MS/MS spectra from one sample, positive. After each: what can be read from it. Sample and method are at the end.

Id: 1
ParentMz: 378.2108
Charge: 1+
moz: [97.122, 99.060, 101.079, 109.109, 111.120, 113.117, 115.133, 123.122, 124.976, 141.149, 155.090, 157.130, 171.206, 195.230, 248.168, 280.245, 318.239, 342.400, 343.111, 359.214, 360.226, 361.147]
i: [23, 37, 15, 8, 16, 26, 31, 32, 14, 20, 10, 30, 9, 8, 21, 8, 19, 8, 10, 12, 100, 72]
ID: Best ion formula, uncertain: C17H32NO8+. A better scan would help confirm this. It comes off at 428 s.

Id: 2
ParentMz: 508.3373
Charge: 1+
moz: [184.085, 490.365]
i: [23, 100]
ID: Best ion formula, uncertain: C25H51NO7P+. A better scan would help confirm this. Much of the strong signal is not assigned to this ion. It comes off at 430 s.

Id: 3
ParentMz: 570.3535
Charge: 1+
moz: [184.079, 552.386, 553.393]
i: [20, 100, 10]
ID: Best ion formula, uncertain: C30H53NO7P+. A better scan would help confirm this. Much of the strong signal is not assigned to this ion. It comes off at 418 s.

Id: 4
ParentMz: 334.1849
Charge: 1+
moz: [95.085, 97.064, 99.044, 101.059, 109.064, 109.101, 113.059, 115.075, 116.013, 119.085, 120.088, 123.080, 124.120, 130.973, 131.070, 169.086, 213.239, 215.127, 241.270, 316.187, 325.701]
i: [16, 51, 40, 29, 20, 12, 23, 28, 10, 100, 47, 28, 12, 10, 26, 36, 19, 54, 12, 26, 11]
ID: Likely formula C15H24O7 ([M+NH4]+, ion C15H28NO7+). A better scan would help confirm this. It comes off at 426 s.
Peak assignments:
- 215.127 C11H19O4+
- 169.086 C9H13O3+
- 131.070 C6H11O3+
- 123.080 C8H11O+
- 119.085 C9H11+
- 115.075 C6H11O2+
- 113.059 C6H9O2+
- 109.101 C8H13+
- 109.064 C7H9O+
- 101.059 C5H9O2+
- 99.044 C5H7O2+
- 97.064 C6H9O+
- 95.085 C7H11+

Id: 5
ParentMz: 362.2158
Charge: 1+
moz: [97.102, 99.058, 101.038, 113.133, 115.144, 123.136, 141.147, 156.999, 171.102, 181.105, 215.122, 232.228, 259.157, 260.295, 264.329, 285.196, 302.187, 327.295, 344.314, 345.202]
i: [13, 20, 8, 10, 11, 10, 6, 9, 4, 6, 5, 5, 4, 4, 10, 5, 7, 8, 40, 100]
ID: The ion is C17H32NO7+. A better scan would help confirm this. It comes off at 423 s.

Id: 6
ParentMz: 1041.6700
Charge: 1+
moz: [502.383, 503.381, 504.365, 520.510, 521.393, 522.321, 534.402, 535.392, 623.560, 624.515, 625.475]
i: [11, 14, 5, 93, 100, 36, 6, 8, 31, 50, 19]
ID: Best ion formula, uncertain: C52H101N2O14P2+. The selected precursor is its M+2 isotope peak. It comes off at 414 s.

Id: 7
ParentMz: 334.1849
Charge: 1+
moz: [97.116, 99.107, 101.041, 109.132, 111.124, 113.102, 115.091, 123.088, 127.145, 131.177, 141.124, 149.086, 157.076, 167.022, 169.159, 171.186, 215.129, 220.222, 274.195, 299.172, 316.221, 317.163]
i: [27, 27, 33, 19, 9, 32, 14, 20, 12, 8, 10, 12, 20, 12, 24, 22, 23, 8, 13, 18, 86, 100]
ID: The ion is C15H28NO7+. A better scan would help confirm this. It comes off at 427 s.

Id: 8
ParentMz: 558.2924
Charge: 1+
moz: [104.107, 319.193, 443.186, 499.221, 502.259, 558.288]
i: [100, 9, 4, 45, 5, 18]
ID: A weak lead: LPC 18:2, C26H50NO7P, [M+K]+. Another ion of the same compound would help confirm this. It comes off at 419 s.
Peak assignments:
- 558.288 precursor
- 499.221 C23H41KO7P+
- 104.107 C5H14NO+

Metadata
Source: Homo sapiens
Mass spectrometer: LTQ Velos ETD
This injection: material: blood plasma; clinical group: reference population, no known metabolic disease; method: LC-MS/MS lipidomics positive mode
Data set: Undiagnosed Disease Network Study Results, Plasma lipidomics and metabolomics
